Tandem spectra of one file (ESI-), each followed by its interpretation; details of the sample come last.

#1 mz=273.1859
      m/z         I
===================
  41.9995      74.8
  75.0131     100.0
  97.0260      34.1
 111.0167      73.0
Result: Best ion formula, uncertain: C18H25O2-. Another ion of the same compound would help confirm this. Some main peaks are unassigned, so the spectrum may be mixed. The spectrum may be mixed. Retention time: 1.5 min. CE 30.

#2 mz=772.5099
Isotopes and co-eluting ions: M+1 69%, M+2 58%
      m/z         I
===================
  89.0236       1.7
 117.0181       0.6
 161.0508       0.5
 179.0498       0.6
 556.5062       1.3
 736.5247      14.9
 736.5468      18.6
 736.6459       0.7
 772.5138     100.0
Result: Best ion formula, uncertain: C42H75ClNO9-. Another ion of the same compound would help confirm this. Retention time: 1.4 min. CE 30.

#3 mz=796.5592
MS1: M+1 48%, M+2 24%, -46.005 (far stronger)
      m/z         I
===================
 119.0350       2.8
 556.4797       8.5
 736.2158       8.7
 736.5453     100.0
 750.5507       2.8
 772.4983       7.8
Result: Best ion formula, uncertain: C44H78NO11-. Another ion of the same compound would help confirm this. Confidence 0.79. Retention time: 1.4 min. CE 30.

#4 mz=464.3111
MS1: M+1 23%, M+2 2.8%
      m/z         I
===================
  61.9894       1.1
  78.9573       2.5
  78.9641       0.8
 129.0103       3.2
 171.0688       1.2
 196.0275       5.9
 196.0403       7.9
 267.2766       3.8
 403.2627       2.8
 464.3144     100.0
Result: Ion formula C23H47NO6P-; adduct and structure open. Class: Glycerophospholipids. This scan alone may not settle the call. Confidence 0.96. Retention time: 1.5 min. CE 30.
Annotated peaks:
  78.9573 O3P-
  403.2627 C21H40O5P- (C2H7NO lost)
  464.3144 C23H47NO6P- precursor

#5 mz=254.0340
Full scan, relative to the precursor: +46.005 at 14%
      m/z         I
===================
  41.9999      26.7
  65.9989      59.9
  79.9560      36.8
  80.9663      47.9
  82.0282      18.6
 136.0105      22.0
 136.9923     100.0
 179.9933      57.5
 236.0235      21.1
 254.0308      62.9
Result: Best ion formula, uncertain: C7H12NO7S-. This scan alone may not settle the call. Confidence 0.83. Retention time: 1.4 min. CE 30.
Annotated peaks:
  41.9999 CNO-
  65.9989 C3NO- (C4H12O6S lost)
  80.9663 HO3S- (C7H11NO4 lost)
  82.0282 C4H4NO- (C3H8O6S lost)
  136.9923 C3H5O4S- (C4H7NO3 lost)
  236.0235 C7H10NO6S- (H2O lost)
  254.0308 C7H12NO7S- precursor

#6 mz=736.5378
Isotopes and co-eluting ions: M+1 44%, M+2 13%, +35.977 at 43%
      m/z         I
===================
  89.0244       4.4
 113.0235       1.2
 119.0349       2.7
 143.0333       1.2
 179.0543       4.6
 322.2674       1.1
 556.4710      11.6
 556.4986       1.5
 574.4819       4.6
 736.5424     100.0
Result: Likely the lipid HexCer 36:4;O3 (C42H75NO9, [M-H]-). Confidence 0.79. Retention time: 1.4 min. CE 30.
Annotated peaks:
  89.0244 C3H5O3-
  113.0235 C5H5O3-
  119.0349 C4H7O4-
  143.0333 C6H7O4-
  179.0543 C6H11O6-
  556.4710 C36H62NO3- (C6H12O6 lost)
  574.4819 C36H64NO4- (C6H10O5 lost)
  736.5424 C42H74NO9- precursor

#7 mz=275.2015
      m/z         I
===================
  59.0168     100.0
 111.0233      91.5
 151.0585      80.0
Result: Best ion formula, uncertain: C18H27O2-. This scan alone may not settle the call. Some main peaks are unassigned, so the spectrum may be mixed. The spectrum may be mixed. Retention time: 1.4 min. CE 30.

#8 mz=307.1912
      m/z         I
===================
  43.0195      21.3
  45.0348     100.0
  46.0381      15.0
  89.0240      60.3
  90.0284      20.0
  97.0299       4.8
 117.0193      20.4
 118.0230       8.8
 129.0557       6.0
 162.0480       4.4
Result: Best ion formula, uncertain: C18H27O4-. Confidence 0.53. The spectrum may be mixed. Retention time: 1.4 min. CE 30.
Annotated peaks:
  43.0195 C2H3O-
  45.0348 C2H5O-
  89.0240 C3H5O3-
  97.0299 C5H5O2-
  117.0193 C4H5O4- (C14H22 lost)
  129.0557 C6H9O3- (C12H18O lost)

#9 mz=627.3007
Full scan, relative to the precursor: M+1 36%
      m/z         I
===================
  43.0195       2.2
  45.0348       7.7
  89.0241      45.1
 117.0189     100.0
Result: Low-mass fragments fit 89.0241 C3H5O3-, 45.0348 C2H5O-. No formula scored well. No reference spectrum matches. Retention time: 1.5 min. CE 30.

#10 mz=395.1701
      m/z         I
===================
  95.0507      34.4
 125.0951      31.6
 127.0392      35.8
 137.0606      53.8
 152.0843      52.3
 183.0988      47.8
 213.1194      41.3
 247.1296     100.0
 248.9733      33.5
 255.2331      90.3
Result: Best ion formula, uncertain: C20H27O8-. This scan alone may not settle the call. The spectrum may be mixed. Retention time: 1.4 min. CE 30.

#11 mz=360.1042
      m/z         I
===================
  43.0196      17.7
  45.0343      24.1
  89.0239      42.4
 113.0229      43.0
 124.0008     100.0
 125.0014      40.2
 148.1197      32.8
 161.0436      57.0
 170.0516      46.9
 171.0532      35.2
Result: Low-mass fragments fit 89.0239 C3H5O3-, 45.0343 C2H5O-, 43.0196 C2H3O-. No formula scored well. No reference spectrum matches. The spectrum may be mixed. Retention time: 1.4 min. CE 30.

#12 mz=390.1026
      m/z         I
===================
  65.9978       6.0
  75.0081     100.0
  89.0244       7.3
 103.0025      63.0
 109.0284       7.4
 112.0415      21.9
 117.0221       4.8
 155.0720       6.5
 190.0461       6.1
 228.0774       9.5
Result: Low-mass fragments fit 112.0415 C5H6NO2-, 103.0025 C3H3O4-, 89.0244 C3H5O3-, 75.0081 C2H3O3-. Formula candidates: C19H20NO6S- 0.43. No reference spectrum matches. Retention time: 1.5 min. CE 30.

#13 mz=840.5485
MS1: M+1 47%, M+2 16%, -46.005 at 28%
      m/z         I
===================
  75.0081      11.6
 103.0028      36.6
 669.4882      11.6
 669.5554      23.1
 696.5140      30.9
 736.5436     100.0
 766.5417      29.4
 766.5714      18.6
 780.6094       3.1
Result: Precursor loses C2H2O3 to 766.5417. Low-mass fragments fit 103.0028 C3H3O4-, 75.0081 C2H3O3-. No formula scored well. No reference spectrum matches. Retention time: 1.5 min. CE 30.

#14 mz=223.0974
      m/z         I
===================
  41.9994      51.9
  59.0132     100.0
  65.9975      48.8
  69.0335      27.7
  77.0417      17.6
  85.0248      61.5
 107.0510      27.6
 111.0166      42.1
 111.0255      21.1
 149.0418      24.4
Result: Best ion formula, uncertain: C12H15O4-. Some main peaks are unassigned, so the spectrum may be mixed. The spectrum may be mixed. Retention time: 1.4 min. CE 30.

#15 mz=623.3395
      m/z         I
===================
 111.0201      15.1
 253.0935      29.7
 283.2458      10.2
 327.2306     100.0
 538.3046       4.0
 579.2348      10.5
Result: Best ion formula, uncertain: C33H51O11-. Another ion of the same compound would help confirm this. Confidence 0.64. Retention time: 1.4 min. CE 30.
Annotated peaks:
  253.0935 C9H17O8-
  327.2306 C22H31O2-

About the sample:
MS platform: ABI Sciex 6600 TripleTOF
Method: HILIC, negative mode
Run type: pooled QC
Run details: sample source: holobiont; chromatography: HILIC; ACQUITY UPLC BEH Amide (100 x 2.1mm,1.7um); material: Holobiont
Project: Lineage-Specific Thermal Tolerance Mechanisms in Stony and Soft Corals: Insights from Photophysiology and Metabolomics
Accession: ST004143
